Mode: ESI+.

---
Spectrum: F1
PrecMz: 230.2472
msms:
  58.0649: 28  # C3H8N+
  83.0838: 12  # C6H11+
  92.0449: 10
  117.0665: 10
  118.9690: 16
  143.0833: 13
  145.0956: 18
  172.0718: 15
  173.1316: 23
  174.9057: 11
  188.1571: 46
  189.1089: 22
  203.0779: 17
  212.2382: 216  # C14H30N+ (H2O lost)
  213.2373: 21
  213.2462: 23
  227.0963: 15
  227.9964: 21
  228.1466: 13
  230.2469: 999  # C14H32NO+ (precursor)
ID: Best ion formula, uncertain: C14H32NO+. Estimated probability 0.68. RT 7.8 min. CE 15.
Candidates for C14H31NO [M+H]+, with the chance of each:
- 12-(dimethylamino)dodecan-6-ol, CCCCCC(O)CCCCCCN(C)C 0.11
- 12-(dimethylamino)dodecan-2-ol, CC(O)CCCCCCCCCCN(C)C 0.08
- none of these 0.81

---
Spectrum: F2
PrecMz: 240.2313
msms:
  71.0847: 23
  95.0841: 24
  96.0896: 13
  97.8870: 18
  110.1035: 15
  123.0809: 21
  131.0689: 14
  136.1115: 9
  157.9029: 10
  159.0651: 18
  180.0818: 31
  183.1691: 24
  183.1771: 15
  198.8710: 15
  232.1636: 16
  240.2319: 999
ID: Best ion formula, uncertain: C15H30NO+. The call may need more than this one scan. RT 7.8 min. CE 15.

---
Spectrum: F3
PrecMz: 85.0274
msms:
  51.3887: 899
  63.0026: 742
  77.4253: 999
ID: Ion formula C4H5O2+; adduct and structure open. May be an in-source fragment. Much of the strong signal is not assigned to this ion. RT 8.0 min. CE 15.

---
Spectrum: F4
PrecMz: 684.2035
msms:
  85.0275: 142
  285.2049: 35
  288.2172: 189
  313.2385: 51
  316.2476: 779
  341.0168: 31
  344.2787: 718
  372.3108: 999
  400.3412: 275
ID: Likely siloxane background ion. This scan alone may not settle the call. Estimated probability 0.93. RT 1.6 min. CE 15.

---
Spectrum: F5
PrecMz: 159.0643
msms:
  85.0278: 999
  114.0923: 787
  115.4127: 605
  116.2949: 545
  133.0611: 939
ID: Best ion formula, uncertain: C7H11O4+. Much of the strong signal is not assigned to this ion. RT 7.7 min. CE 15.

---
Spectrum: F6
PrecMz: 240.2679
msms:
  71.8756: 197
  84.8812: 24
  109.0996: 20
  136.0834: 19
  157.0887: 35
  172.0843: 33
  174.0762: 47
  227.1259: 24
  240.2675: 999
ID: Ion formula C16H34N+; adduct and structure open. May be an in-source fragment. RT 6.4 min. CE 15.

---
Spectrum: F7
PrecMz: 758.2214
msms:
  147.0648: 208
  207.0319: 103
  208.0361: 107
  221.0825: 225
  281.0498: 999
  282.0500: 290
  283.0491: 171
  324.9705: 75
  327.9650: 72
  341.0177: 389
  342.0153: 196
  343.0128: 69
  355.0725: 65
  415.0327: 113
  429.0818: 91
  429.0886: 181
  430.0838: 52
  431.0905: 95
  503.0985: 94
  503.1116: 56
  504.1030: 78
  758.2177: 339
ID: Likely siloxane background ion. Estimated probability 0.95. RT 5.8 min. CE 15.

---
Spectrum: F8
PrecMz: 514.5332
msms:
  91.0536: 66  # C7H7+
  185.1337: 22
  240.2690: 342  # C16H34N+
  241.2709: 58
  255.1022: 21
  374.0022: 24
  406.1672: 21
  422.4727: 642  # C29H60N+ (C7H8 lost)
  423.4737: 54
  423.4810: 52
  424.4747: 37
  424.4855: 29  # C29H62N+ (C7H6 lost)
  506.2186: 21
  514.5333: 999  # C36H68N+ (precursor)
ID: [M]+ of C36H68N; a weak lead is benzyl-methyl-di(tetradecyl)azanium, CCCCCCCCCCCCCC[N+](C)(CCCCCCCCCCCCCC)Cc1ccccc1 or something close to it. Estimated probability 0.51. RT 6.0 min. CE 15.
Candidates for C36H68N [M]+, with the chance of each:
- benzyl-methyl-di(tetradecyl)azanium, CCCCCCCCCCCCCC[N+](C)(CCCCCCCCCCCCCC)Cc1ccccc1 0.19
- CCCCCCCCCCCCCCC[N+](C)(CCCCCCCCCCCCC)Cc1ccccc1 (in silico) 0.05
- none of these 0.76

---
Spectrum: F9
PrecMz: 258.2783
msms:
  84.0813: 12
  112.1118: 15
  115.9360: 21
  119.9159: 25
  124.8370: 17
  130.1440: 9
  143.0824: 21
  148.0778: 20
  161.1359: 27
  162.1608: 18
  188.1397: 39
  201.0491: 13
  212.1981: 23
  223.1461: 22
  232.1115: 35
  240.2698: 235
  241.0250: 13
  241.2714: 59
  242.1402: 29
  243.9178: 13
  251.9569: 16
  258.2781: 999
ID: Candidate ion formulas, none certain: C16H36NO+ (score 0.67, explains 22%). The first would be C16H35NO as [M+H]+. Under C16H36NO+: assigned ions: 240.2698 C16H34N+, 112.1118 C7H14N+, 84.0813 C5H10N+. RT 7.8 min. CE 15.

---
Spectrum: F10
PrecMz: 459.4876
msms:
  212.2366: 36
  230.2471: 999  # C14H32NO+
  231.2507: 204
ID: Best ion formula, uncertain: C28H63N2O2+. Estimated probability 0.71. RT 7.8 min. CE 15.

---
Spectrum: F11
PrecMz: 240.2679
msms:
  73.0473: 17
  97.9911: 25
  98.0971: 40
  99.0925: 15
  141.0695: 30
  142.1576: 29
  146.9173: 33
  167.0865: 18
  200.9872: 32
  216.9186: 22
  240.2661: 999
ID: Ion formula C16H34N+; adduct and structure open. May be an in-source fragment. RT 0.2 min. CE 15.

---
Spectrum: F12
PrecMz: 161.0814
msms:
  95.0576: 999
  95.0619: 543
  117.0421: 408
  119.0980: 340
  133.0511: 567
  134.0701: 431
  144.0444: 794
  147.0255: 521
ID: Best ion formula, uncertain: C8H9N4+. This scan alone may not settle the call. Much of the strong signal is not assigned to this ion. RT 7.6 min. CE 15.

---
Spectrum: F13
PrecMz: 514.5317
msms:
  58.0641: 11  # C3H8N+
  113.1070: 9
  163.2123: 13
  166.1452: 15
  176.8721: 9
  226.2527: 33  # C15H32N+
  228.8949: 12
  240.2686: 212  # C16H34N+
  241.2728: 10
  267.0635: 34
  355.8708: 15
  358.3474: 16  # C25H44N+
  364.9779: 12
  407.9011: 14
  422.4693: 270  # C29H60N+ (C7H8 lost)
  422.4777: 178
  423.4744: 99
  424.4772: 11
  442.8424: 20
  459.7263: 13
  465.2018: 12
  514.5338: 999  # C36H68N+ (precursor)
ID: Best ion formula, uncertain: C36H68N+. This scan alone may not settle the call. Estimated probability 0.72. RT 1.2 min. CE 15.
Candidates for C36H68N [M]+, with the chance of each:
- benzyl-methyl-di(tetradecyl)azanium, CCCCCCCCCCCCCC[N+](C)(CCCCCCCCCCCCCC)Cc1ccccc1 0.28
- none of these 0.72

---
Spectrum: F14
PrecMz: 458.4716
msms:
  91.0527: 75  # C7H7+
  115.0526: 31
  131.0998: 27
  198.2237: 39
  212.2368: 206  # C14H30N+
  213.2392: 38
  240.8859: 28
  366.4088: 802  # C25H52N+ (C7H8 lost)
  367.4102: 75
  386.2260: 30
  458.4701: 999  # C32H60N+ (precursor)
ID: Best ion formula, uncertain: C32H60N+. This scan alone may not settle the call. Estimated probability 0.72. RT 1.4 min. CE 15.
Candidates, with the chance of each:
- benzyl-didodecyl-methylazanium, CCCCCCCCCCCC[N+](C)(CCCCCCCCCCCC)Cc1ccccc1 as [M]+ 0.24
- benzyl-propyl-di(undecyl)azanium, CCCCCCCCCCC[N+](CCC)(CCCCCCCCCCC)Cc1ccccc1 as [M]+ 0.03
- N-benzyl-N-methyltetracosan-1-amine, CCCCCCCCCCCCCCCCCCCCCCCCN(C)Cc1ccccc1 as [M+H]+ 0.03
- none of these 0.70

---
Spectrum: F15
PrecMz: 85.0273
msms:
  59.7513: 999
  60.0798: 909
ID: Ion formula C4H5O2+; adduct and structure open. May be an in-source fragment. Much of the strong signal is not assigned to this ion. RT 8.3 min. CE 15.

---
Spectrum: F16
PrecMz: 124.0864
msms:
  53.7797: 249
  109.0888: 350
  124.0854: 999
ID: Ion formula C6H10N3+; adduct and structure open. This scan alone may not settle the call. RT 7.3 min. CE 15.

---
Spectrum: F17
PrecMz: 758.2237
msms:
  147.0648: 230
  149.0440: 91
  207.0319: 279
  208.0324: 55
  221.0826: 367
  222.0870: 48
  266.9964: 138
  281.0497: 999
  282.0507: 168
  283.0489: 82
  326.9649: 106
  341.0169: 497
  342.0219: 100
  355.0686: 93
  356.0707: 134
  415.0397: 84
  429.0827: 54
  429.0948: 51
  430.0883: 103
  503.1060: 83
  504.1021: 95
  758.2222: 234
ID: Likely siloxane background ion. Estimated probability 0.95. RT 0.2 min. CE 15.

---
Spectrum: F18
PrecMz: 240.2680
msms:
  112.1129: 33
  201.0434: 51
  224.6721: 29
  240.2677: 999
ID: Best ion formula, uncertain: C16H34N+. May be an in-source fragment. RT 1.1 min. CE 15.

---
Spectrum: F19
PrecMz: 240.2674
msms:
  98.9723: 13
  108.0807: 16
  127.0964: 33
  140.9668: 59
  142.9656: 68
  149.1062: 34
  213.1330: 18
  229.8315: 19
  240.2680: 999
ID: Ion formula C16H34N+; adduct and structure open. May be an in-source fragment. RT 4.3 min. CE 15.

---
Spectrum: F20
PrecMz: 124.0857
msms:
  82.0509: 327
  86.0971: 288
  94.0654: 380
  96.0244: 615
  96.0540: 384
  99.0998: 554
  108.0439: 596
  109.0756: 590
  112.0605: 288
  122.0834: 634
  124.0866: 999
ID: Ion formula C6H10N3+; adduct and structure open. This scan alone may not settle the call. Much of the strong signal is not assigned to this ion. RT 7.6 min. CE 15.

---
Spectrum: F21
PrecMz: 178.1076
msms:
  68.0223: 153
  69.0444: 255  # C3H5N2+
  93.0422: 248
  95.0587: 541  # C5H7N2+ (C3H5N3 lost)
  103.0272: 185
  105.0417: 95
  109.0759: 299  # C6H9N2+ (C2H3N3 lost)
  110.0711: 509  # C5H8N3+ (C3H4N2 lost)
  112.0863: 172  # C5H10N3+ (C3H2N2 lost)
  119.0594: 204  # C7H7N2+ (CH5N3 lost)
  119.0839: 363
  120.0533: 229  # C6H6N3+ (C2H6N2 lost)
  135.0641: 433  # C6H7N4+ (C2H5N lost)
  137.0811: 331  # C6H9N4+ (C2H3N lost)
  161.0809: 999  # C8H9N4+ (NH3 lost)
ID: Best ion formula, uncertain: C8H12N5+. Estimated probability 0.83. RT 7.2 min. CE 15.

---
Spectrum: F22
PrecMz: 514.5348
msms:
  91.0538: 33  # C7H7+
  212.2337: 18
  226.2541: 61  # C15H32N+
  227.2548: 15
  240.2679: 161  # C16H34N+
  241.2728: 13
  255.2923: 14
  349.9365: 16
  422.4690: 350  # C29H60N+ (C7H8 lost)
  422.4796: 69
  423.4757: 173
  423.7676: 22
  424.4836: 19  # C29H62N+ (C7H6 lost)
  514.5341: 999  # C36H68N+ (precursor)
ID: [M]+ of C36H68N; a weak lead is benzyl-methyl-di(tetradecyl)azanium, CCCCCCCCCCCCCC[N+](C)(CCCCCCCCCCCCCC)Cc1ccccc1 or something close to it. Estimated probability 0.51. RT 0.2 min. CE 15.
Candidates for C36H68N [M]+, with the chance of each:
- benzyl-methyl-di(tetradecyl)azanium, CCCCCCCCCCCCCC[N+](C)(CCCCCCCCCCCCCC)Cc1ccccc1 0.31
- CCCCCCCCCCCCCCC[N+](C)(CCCCCCCCCCCCC)Cc1ccccc1 (in silico) 0.05
- none of these 0.64

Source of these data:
Mass spectrometer: Waters SYNAPT G2-S
